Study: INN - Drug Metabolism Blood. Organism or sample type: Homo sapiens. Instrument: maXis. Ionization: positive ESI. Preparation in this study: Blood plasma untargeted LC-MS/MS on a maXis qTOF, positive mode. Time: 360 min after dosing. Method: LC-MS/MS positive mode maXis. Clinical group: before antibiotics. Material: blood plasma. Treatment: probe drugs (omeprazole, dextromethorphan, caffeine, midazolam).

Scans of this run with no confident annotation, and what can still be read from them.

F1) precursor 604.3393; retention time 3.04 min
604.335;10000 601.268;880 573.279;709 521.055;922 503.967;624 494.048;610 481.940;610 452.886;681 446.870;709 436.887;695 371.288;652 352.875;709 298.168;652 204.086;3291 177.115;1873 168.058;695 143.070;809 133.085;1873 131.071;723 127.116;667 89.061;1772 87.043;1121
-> Small ions: 89.061 C4H9O2+, 87.043 C4H7O2+. Commonly read as 89.061 (polyethylene glycol unit), though other structures fit.

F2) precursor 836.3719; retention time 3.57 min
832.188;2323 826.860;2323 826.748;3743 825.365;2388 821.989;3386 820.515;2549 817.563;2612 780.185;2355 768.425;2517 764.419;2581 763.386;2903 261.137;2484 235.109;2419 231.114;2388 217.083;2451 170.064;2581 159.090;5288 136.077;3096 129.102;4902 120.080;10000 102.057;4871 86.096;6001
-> Small ions: 102.057 C4H8NO2+, 86.096 C5H12N+. Commonly read as 86.096 (leucine or isoleucine immonium), though other structures fit.

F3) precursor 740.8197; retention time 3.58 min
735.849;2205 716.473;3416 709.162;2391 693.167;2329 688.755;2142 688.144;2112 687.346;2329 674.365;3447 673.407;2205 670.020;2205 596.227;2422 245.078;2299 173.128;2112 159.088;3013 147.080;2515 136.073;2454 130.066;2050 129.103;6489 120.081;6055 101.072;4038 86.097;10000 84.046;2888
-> Small ions: 101.072 C4H9N2O+, 86.097 C5H12N+. Commonly read as 86.097 (leucine or isoleucine immonium), though other structures fit.
